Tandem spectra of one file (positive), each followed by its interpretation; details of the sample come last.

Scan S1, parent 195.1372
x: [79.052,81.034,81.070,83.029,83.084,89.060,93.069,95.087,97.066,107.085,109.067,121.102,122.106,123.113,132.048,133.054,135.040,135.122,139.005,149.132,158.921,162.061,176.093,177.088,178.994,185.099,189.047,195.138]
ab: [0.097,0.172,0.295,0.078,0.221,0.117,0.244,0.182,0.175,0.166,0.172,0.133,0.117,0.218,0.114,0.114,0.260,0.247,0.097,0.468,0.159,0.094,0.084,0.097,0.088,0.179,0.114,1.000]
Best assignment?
The ion is C12H19O2+. Retention time: 241 s.

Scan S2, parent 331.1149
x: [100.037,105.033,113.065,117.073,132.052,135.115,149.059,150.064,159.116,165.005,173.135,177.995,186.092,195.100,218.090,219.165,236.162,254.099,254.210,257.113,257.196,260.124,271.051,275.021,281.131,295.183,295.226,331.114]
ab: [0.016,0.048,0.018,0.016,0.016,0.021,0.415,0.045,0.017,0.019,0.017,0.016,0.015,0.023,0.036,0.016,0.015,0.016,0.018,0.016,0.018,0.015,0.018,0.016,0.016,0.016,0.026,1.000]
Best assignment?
Ion formula probably C16H20NaO6+. (p = 0.81). Retention time: 247 s.
Peak formulas, by exact mass: 105.033 = C7H5O+; 149.059 = C9H9O2+ (loss of C7H11NaO4); 159.116 = C12H15+ (loss of C4H5NaO6); 195.100 = C9H16NaO3+ (loss of C7H4O3); 331.114 = C16H20NaO6+ precursor

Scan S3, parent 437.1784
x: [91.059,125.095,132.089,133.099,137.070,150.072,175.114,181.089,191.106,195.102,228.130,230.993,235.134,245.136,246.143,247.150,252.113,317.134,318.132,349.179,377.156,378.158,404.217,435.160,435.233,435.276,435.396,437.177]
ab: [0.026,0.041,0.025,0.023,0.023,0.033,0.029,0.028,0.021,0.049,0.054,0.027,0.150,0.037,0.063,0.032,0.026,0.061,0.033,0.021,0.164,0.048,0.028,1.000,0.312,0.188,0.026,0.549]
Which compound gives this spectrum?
Ion C20H30NaO9+, likely [M+Na]+ of C20H30O9; structure open. Retention time: 248 s.

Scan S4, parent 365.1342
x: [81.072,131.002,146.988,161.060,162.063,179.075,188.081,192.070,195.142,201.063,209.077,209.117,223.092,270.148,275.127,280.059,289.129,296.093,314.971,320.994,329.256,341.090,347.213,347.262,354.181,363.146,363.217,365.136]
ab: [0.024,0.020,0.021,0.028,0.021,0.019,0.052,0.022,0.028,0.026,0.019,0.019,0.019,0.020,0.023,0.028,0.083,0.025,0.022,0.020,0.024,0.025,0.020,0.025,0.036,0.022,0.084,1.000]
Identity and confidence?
Ion formula probably C20H22NaO5+. This scan alone may not settle the call. Retention time: 251 s.

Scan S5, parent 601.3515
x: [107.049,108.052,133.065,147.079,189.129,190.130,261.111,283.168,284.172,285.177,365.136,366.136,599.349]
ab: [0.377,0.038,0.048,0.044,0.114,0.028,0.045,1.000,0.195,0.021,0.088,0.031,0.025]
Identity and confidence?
Ion formula probably C38H49O6+. (p = 0.80). Retention time: 252 s.
Peak formulas, by exact mass: 107.049 = C7H7O+; 133.065 = C9H9O+; 261.111 = C15H17O4+; 283.168 = C19H23O2+; 365.136 = C22H21O5+

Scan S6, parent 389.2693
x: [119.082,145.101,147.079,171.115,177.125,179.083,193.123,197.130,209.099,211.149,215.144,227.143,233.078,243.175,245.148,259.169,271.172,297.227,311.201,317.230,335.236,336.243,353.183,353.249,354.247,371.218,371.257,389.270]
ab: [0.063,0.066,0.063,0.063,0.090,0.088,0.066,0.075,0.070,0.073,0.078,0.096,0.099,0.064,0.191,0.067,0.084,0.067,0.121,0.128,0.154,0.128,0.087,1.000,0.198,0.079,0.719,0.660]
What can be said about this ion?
Ion C24H37O4+, likely [M+H]+ of C24H36O4; structure open. Class: Steroids and steroid derivatives. This scan alone may not settle the call. (p = 0.79). Retention time: 253 s.
Peak formulas, by exact mass: 145.101 = C11H13+; 147.079 = C10H11O+; 193.123 = C12H17O2+ (loss of C12H20O2); 227.143 = C16H19O+ (loss of C8H18O3); 243.175 = C17H23O+ (loss of C7H14O3); 259.169 = C17H23O2+ (loss of C7H14O2); 311.201 = C21H27O2+ (loss of C3H10O2); 335.236 = C24H31O+ (loss of 3 H2O); 336.243 = C24H32O+•; 353.249 = C24H33O2+ (loss of 2 H2O); 371.257 = C24H35O3+ (loss of H2O); 389.270 = C24H37O4+ precursor
Chance of each structure for C24H36O4 [M+H]+: 3,12-Diketocholanic acid, CC(CCC(=O)O)C1CCC2C3CCC4CC(=O)CCC4(C)C3CC(=O)C12C (29%); 7,12-Dioxo-5beta-cholan-24-oic acid, CC(CCC(=O)O)C1CCC2C3C(=O)CC4CCCCC4(C)C3CC(=O)C12C (4%); not listed (67%)

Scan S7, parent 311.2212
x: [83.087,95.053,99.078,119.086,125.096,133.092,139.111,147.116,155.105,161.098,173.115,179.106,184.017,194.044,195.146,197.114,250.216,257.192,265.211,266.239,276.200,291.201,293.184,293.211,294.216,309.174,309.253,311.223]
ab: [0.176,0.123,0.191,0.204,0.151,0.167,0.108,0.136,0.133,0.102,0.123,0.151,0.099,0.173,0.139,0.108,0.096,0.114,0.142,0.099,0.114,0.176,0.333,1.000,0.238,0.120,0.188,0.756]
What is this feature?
Ion C18H31O4+, likely [M+H]+ of C18H30O4; structure open. Retention time: 256 s.

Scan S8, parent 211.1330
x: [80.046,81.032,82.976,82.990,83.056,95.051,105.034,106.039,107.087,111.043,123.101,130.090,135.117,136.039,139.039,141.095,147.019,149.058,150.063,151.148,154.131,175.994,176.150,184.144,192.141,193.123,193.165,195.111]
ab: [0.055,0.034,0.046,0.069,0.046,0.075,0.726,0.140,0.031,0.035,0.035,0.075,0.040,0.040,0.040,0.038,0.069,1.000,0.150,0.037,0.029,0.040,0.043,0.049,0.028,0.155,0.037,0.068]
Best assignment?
The ion is C12H19O3+. This scan alone may not settle the call. Some main peaks are unassigned, so the spectrum may be mixed. Retention time: 259 s.

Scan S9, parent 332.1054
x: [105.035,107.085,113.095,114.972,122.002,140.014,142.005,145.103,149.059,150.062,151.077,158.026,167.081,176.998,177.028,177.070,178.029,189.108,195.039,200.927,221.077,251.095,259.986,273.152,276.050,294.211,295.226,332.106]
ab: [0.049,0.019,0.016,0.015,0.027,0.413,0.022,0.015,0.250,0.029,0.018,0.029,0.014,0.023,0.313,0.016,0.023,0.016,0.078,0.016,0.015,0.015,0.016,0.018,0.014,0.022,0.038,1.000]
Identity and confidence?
Ion C18H19ClNO3+, likely [M+H]+ of C18H18ClNO3; structure open. This scan alone may not settle the call. (p = 0.73). Retention time: 260 s.
Peak formulas, by exact mass: 107.085 = C8H11+; 142.005 = C6H5ClNO+ (loss of C12H14O2); 149.059 = C9H9O2+ (loss of C9H10ClNO); 332.106 = C18H19ClNO3+ precursor

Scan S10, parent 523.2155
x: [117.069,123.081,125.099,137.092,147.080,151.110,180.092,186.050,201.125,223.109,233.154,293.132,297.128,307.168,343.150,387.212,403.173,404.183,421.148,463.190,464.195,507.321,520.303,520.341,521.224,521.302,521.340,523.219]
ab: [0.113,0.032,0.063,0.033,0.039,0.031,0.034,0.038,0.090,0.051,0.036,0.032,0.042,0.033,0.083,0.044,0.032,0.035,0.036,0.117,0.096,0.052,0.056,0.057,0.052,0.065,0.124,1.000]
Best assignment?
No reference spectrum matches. No confident formula. Neutral losses: C6H12O6 to 343.150. By mass alone: 123.081 C8H11O+, 117.069 C9H9+. Retention time: 261 s.

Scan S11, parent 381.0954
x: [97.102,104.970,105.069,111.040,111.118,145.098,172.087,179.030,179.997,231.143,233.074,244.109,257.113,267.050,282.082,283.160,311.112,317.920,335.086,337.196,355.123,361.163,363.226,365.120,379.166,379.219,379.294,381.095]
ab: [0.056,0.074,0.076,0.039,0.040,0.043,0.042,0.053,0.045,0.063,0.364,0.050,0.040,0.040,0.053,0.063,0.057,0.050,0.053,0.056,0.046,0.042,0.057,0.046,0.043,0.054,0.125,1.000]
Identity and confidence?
Ion formula probably C19H18NaO7+. This scan alone may not settle the call. Retention time: 262 s.

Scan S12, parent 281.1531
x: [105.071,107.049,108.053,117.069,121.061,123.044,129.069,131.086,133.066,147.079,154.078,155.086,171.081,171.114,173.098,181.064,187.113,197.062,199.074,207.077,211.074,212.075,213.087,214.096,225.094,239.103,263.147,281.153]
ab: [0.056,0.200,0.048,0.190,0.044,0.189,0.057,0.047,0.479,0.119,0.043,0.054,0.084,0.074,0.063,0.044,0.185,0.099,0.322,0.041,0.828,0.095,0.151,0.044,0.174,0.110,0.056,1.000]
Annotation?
Ion C19H21O2+, likely [M+H]+ of C19H20O2; structure open. Retention time: 265 s.

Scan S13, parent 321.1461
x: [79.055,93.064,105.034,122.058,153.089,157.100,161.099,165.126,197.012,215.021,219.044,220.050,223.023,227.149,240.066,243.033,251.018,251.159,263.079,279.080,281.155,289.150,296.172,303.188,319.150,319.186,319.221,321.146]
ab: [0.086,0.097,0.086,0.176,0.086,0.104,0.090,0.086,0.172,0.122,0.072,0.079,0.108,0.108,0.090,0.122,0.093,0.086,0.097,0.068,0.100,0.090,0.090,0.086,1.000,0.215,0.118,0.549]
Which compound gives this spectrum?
Ion formula probably C19H22NaO3+. This ion alone may not settle the call. Retention time: 265 s.

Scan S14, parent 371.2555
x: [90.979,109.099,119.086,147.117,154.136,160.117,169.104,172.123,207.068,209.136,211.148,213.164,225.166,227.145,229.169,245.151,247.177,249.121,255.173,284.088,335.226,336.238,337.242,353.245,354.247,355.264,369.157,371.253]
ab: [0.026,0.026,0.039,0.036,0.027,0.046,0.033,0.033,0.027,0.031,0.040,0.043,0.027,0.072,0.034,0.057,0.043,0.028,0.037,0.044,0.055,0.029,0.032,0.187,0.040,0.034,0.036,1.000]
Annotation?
Ion formula probably C22H36NaO3+. Retention time: 269 s.

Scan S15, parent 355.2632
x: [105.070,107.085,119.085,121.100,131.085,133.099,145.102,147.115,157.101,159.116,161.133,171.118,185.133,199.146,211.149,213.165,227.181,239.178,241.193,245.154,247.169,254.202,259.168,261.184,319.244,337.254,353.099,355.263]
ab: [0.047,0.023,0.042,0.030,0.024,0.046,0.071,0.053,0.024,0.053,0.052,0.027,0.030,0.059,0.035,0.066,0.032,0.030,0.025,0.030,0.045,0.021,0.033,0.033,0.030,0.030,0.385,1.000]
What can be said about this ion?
Ion formula probably C24H35O2+. This scan alone may not settle the call. Retention time: 272 s.

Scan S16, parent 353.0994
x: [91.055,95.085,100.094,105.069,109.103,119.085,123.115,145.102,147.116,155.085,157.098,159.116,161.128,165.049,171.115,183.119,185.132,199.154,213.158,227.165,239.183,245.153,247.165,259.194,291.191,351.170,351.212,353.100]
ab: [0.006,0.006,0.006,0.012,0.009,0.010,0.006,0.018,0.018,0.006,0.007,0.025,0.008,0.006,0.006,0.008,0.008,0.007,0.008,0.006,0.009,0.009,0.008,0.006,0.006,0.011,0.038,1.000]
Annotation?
Ion formula probably C18H18NaO6+. Retention time: 273 s.

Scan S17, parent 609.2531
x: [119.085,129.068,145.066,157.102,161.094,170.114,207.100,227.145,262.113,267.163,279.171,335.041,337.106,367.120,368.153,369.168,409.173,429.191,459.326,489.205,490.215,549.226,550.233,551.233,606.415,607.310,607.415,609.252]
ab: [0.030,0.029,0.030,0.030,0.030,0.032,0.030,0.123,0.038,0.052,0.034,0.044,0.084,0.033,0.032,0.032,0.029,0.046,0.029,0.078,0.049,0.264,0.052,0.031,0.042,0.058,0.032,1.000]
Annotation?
Ion formula probably C28H42NaO13+. This scan alone may not settle the call. Retention time: 273 s.

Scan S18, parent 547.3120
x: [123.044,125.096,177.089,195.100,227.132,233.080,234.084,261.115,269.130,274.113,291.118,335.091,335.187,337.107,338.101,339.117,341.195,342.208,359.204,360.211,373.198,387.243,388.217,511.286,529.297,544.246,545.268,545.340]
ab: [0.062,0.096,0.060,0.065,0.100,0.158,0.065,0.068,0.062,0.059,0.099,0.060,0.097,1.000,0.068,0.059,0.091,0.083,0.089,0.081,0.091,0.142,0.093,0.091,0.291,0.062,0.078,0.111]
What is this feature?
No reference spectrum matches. No confident formula. By mass alone: 125.096 C8H13O+. Retention time: 278 s.

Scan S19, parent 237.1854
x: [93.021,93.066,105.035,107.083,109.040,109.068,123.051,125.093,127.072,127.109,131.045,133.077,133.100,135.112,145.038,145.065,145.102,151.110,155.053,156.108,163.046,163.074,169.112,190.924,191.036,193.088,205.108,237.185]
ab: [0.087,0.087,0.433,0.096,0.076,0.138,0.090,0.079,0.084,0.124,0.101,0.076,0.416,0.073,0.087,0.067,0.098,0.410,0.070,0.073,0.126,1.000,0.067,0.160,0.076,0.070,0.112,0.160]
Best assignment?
The ion is C15H25O2+. This scan alone may not settle the call. Some main peaks are unassigned, so the spectrum may be mixed. Retention time: 279 s.

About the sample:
Species: Homo sapiens
Instrument: maXis
Run details: material: feces
Study: Danone fermentation study
